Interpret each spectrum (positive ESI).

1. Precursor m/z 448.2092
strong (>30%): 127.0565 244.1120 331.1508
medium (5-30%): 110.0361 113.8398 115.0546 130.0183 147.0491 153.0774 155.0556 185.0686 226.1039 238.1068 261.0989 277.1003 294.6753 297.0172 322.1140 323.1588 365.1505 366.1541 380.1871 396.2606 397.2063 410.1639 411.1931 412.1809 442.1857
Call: By mass alone: 115.0546 C9H7+. RT 2.5 min.

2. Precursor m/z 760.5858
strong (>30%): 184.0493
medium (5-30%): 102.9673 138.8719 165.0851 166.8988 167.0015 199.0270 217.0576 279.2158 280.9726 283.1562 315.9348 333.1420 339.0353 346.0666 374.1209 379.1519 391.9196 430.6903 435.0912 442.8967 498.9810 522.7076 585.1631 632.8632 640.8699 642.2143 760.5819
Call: Tentative composition C42H83NO8P+. RT 4.5 min.

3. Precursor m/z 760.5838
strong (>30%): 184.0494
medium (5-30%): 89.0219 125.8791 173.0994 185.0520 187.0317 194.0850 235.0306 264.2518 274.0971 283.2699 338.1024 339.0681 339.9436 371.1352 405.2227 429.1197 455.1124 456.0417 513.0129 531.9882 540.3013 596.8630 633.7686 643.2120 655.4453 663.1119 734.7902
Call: Tentative composition C42H83NO8P+. Likely class: Glycerophospholipids. (p = 0.87). RT 4.6 min.

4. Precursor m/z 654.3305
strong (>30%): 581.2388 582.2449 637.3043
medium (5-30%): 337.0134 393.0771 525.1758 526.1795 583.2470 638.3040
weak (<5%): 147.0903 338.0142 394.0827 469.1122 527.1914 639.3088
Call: Tentative composition C33H54NO8P2+. The call may need more than this one scan. (p = 0.66). RT 6.7 min.
Peak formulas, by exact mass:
581.2388 = C29H43O8P2+ (loss of C4H11N)
637.3043 = C33H51O8P2+ (loss of NH3)
638.3040 = C32H50NO8P2+ (loss of CH4)

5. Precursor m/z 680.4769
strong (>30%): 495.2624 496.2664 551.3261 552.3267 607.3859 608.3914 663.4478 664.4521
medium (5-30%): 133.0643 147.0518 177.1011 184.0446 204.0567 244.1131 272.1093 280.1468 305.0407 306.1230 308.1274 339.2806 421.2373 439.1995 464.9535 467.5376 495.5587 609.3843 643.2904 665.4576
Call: Tentative composition C42H67NO4P+. RT 6.8 min.

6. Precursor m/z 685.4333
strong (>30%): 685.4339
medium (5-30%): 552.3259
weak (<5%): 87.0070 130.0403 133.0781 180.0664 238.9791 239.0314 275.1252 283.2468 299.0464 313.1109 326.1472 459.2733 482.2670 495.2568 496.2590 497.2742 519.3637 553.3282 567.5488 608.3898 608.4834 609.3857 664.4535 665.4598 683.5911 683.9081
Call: Composition C42H63NaO4P+; not identified further. This ion alone may not settle the call. RT 7.1 min.

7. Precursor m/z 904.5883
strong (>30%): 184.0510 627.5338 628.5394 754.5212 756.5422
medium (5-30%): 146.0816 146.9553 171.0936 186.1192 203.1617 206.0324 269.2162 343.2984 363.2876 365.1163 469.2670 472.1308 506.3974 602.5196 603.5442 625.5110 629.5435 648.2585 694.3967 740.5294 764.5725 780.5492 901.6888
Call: Tentative composition C47H87NO13P+. (p = 0.58). RT 7.8 min.
Peak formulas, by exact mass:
343.2984 = C24H39O+
363.2876 = C23H39O3+
506.3974 = C27H57NO5P+
603.5442 = C36H76O4P+
627.5338 = C41H71O4+
694.3967 = C33H61NO12P+
740.5294 = C41H74NO10+ (loss of C6H13O3P)
764.5725 = C45H81O7P+•

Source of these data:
Sample origin: Homo sapiens
Acquired on: maXis
Study design: Cross-sectional and some longitudinal sputum samples from adult patients were profiled by untargeted LC-MS/MS to relate sputum metabolome to disease severity and microbiome. Samples were extracted with ethyl acetate/methanol and with ethanol.
Run details: method: C18 reversed-phase, positive ESI, maXis qTOF; material: mouth rinse
Dataset: Cross Sectional CF Sputum Samples
Accession: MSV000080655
